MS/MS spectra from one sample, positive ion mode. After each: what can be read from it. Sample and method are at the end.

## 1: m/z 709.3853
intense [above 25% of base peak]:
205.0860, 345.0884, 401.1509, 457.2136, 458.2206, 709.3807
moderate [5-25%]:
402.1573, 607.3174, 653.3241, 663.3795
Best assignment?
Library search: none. Formula candidates: C43H53N2O7+ (97% of fragment height). Precursor loses CH2O2 to 663.3795, C4H8 to 653.3241. It comes off at 9.3 min.

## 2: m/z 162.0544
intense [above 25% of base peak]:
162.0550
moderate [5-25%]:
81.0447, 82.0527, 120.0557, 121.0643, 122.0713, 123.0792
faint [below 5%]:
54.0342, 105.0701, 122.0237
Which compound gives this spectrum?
Best ion formula, uncertain: C9H8NO2+. The call may need more than this one scan. It comes off at 9.4 min.

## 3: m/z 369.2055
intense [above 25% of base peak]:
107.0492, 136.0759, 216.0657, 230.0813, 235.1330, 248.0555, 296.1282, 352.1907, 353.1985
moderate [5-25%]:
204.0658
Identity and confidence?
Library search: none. Formula: undetermined. Small ions: 136.0759 C8H10NO+, 107.0492 C7H7O+. Often a marker: 136.0759 (tyrosine immonium); isomers are possible. It comes off at 9.4 min.

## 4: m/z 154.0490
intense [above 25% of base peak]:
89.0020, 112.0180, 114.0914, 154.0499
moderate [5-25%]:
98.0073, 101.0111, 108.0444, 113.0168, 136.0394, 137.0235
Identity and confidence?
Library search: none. Formula: undetermined. Precursor loses NH3 to 137.0235, H2O to 136.0394, CH2O2 to 108.0444. Small ions: 108.0444 C6H6NO+. It comes off at 9.6 min.

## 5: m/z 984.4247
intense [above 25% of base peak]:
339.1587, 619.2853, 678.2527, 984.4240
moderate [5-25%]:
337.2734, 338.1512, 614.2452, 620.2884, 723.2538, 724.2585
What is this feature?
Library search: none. Formula: undetermined. It comes off at 9.7 min.

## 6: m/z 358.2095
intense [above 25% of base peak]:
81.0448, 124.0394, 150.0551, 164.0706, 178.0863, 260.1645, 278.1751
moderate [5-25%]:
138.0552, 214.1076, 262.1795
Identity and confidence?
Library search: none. Formula: undetermined. Small ions: 138.0552 C7H8NO2+, 124.0394 C6H6NO2+, 81.0448 C4H5N2+. It comes off at 9.9 min.

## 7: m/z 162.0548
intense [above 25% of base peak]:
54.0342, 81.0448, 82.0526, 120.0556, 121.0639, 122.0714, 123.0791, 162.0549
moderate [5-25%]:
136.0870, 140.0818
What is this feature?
Best ion formula, uncertain: C9H8NO2+. The call may need more than this one scan. Some main peaks are unassigned, so the spectrum may be mixed. It comes off at 9.9 min.

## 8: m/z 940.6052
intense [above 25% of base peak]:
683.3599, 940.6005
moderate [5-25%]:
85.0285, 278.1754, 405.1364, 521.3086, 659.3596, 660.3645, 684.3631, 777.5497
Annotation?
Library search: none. Formula: undetermined. Small ions: 85.0285 C4H5O2+. It comes off at 10.1 min.

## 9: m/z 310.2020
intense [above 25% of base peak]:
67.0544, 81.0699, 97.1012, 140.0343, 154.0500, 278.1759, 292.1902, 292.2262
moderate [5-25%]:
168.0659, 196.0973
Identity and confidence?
Best ion formula, uncertain: C17H28NO4+. (p = 0.89). It comes off at 10.2 min.
Assigned peaks: 67.0544: C5H7+ | 81.0699: C6H9+ | 97.1012: C7H13+ | 140.0343: C6H6NO3+ (loss of C11H22O) | 154.0500: C7H8NO3+ (loss of C10H20O) | 168.0659: C8H10NO3+ (loss of C9H18O) | 196.0973: C10H14NO3+ (loss of C7H14O) | 278.1759: C16H24NO3+ (loss of CH4O) | 292.1902: C17H26NO3+ (loss of H2O)

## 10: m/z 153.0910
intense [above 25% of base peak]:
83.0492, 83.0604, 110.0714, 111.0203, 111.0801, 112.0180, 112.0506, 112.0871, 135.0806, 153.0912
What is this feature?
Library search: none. Formula: undetermined. Precursor loses H2O to 135.0806, C2H2O to 111.0801. Small ions: 135.0806 C9H11O+, 112.0871 C5H10N3+, 112.0506 C4H6N3O+, 110.0714 C5H8N3+, 83.0604 C4H7N2+, 83.0492 C5H7O+. Often a marker: 110.0714 (histidine immonium); isomers are possible. It comes off at 10.2 min.

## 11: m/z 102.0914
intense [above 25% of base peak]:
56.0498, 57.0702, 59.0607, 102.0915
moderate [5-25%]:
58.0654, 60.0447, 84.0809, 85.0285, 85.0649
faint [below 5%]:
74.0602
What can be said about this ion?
Composition C5H12NO+; not identified further. (p = 1.00). It comes off at 10.3 min.
Assigned peaks: 56.0498: C3H6N+ (loss of C2H6O) | 57.0702: C4H9+ (loss of CH3NO) | 58.0654: C3H8N+ (loss of C2H4O) | 60.0447: C2H6NO+ (loss of C3H6) | 74.0602: C3H8NO+ (loss of C2H4) | 84.0809: C5H10N+ (loss of H2O) | 85.0649: C5H9O+ (loss of NH3) | 102.0915: C5H12NO+ (precursor)

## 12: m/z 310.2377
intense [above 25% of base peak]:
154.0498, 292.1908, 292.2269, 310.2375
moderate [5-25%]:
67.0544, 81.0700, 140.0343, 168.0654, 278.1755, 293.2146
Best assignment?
Best ion formula, uncertain: C18H32NO3+. (p = 0.78). It comes off at 10.4 min.
Assigned peaks: 67.0544: C5H7+ | 81.0700: C6H9+ | 140.0343: C6H6NO3+ (loss of C12H26) | 154.0498: C7H8NO3+ (loss of C11H24) | 168.0654: C8H10NO3+ (loss of C10H22) | 292.2269: C18H30NO2+ (loss of H2O) | 310.2375: C18H32NO3+ (precursor)

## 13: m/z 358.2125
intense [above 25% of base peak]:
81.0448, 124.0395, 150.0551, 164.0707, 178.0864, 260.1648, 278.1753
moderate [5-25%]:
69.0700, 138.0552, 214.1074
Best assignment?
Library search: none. Formula candidates: C20H28N3O3+ (84% of fragment height). Top candidate: [M+H]+ of C20H27N3O3. Under C20H28N3O3+: main product ions: 278.1753 C16H24NO3+, 260.1648 C16H22NO2+, 178.0864 C10H12NO2+, 164.0707 C9H10NO2+, 150.0551 C8H8NO2+, 138.0552 C7H8NO2+, 124.0395 C6H6NO2+, 81.0448 C4H5N2+, 69.0700 C5H9+. It comes off at 10.8 min.

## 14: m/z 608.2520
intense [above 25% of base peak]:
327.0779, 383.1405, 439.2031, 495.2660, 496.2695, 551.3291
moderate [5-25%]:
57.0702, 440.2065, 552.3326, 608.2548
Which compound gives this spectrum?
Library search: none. Formula: undetermined. Small ions: 57.0702 C4H9+. It comes off at 11.3 min.

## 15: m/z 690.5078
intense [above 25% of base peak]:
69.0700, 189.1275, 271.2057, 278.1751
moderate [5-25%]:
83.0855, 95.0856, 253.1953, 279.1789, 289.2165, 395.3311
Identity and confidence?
Best ion formula, uncertain: C37H73NO8P+. Likely class: Glycerophospholipids. (p = 0.58). It comes off at 11.5 min.
Assigned peaks: 69.0700: C5H9+ | 83.0855: C6H11+ | 95.0856: C7H11+ | 189.1275: C13H17O+ | 253.1953: C19H25+ | 271.2057: C19H27O+ | 278.1751: C16H24NO3+ | 289.2165: C19H29O2+

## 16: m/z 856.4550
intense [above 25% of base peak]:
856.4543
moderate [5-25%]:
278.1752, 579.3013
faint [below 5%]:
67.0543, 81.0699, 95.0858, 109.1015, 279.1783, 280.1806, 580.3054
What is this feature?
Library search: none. Formula: undetermined. Small ions: 109.1015 C8H13+, 95.0858 C7H11+, 81.0699 C6H9+, 67.0543 C5H7+. It comes off at 11.6 min.

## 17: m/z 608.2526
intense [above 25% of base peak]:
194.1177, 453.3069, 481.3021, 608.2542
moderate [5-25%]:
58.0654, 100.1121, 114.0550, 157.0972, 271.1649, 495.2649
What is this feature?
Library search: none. Formula: undetermined. Small ions: 157.0972 C7H13N2O2+, 114.0550 C5H8NO2+, 100.1121 C6H14N+, 58.0654 C3H8N+. It comes off at 11.7 min.

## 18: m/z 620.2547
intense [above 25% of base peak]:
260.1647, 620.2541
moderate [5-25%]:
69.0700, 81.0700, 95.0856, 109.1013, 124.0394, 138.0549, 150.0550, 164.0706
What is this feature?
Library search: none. Formula candidates: C27H42NO15+ (92% of fragment height). Under C27H42NO15+: peaks explained: 260.1647 C16H22NO2+, 164.0706 C9H10NO2+, 150.0550 C8H8NO2+, 109.1013 C8H13+, 95.0856 C7H11+, 81.0700 C6H9+, 69.0700 C5H9+. It comes off at 11.7 min.

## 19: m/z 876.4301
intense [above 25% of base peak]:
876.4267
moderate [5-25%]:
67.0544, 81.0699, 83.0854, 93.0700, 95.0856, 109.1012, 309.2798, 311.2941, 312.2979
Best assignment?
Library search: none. Formula: undetermined. Small ions: 109.1012 C8H13+, 95.0856 C7H11+, 93.0700 C7H9+, 83.0854 C6H11+, 81.0699 C6H9+, 67.0544 C5H7+. It comes off at 11.8 min.

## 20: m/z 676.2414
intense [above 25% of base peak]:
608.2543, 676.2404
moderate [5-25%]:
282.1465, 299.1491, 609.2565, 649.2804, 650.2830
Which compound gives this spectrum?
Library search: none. Formula candidates: C33H42NO12S+ (74% of fragment height). It comes off at 12.1 min.

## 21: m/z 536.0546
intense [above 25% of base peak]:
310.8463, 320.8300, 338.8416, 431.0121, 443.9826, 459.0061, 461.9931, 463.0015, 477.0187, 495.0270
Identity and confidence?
Best ion formula, uncertain: C23H12ClF5N5O3+. (p = 0.57). It comes off at 12.3 min.
Assigned peaks: 431.0121: C20H5ClF5N4+ (loss of C3H7NO3) | 459.0061: C21H5ClF5N4O+ (loss of C2H7NO2) | 463.0015: C20H5ClF5N4O2+ (loss of C3H7NO) | 495.0270: C21H9ClF5N4O3+ (loss of C2H3N)

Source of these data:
Study organism: Alternaria
Instrument: Q Exactive
Preparation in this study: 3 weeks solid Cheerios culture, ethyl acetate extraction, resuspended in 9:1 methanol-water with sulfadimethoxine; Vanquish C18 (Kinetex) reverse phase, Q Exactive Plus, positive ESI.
Material: fungal culture extract
Time: 3 weeks
Method: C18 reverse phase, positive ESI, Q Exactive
Extract: ethyl acetate
Data set: Chemical and Genetic Fungal Diversity
